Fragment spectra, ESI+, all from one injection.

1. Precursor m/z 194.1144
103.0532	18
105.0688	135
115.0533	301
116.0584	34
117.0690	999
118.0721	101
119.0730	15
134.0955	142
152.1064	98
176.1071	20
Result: Tentative formulas, best first: C11H16NO2+ (score 0.68, explains 79%). The first would be C11H15NO2 as [M+H]+. Assuming C11H16NO2+: main product ions: 152.1064 C9H14NO+, 134.0955 C9H12N+, 117.0690 C9H9+, 115.0533 C9H7+, 105.0688 C8H9+. Eluted at 4.2 min.

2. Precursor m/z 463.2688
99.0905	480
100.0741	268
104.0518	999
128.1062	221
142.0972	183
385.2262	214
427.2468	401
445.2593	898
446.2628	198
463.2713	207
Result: Neutral losses: H2O to 445.2593, 2 H2O to 427.2468. Fragments with one fitting formula: 99.0905 C5H11N2+. Eluted at 4.3 min.

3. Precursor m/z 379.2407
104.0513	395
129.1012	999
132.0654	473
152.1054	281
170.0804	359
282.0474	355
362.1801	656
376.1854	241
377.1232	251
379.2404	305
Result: Unknown. Eluted at 4.4 min.

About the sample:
Sample origin: Photorhabdus or Xenorhabdus
Instrument: impact
Preparation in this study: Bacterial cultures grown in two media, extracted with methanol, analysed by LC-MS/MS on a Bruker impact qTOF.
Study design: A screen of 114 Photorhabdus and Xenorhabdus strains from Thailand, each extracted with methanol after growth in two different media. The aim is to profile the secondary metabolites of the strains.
Extract: methanol
Material: bacterial culture extract
Method: Bruker impact qTOF LC-MS/MS
Dataset: PhotoXeno Thai screen
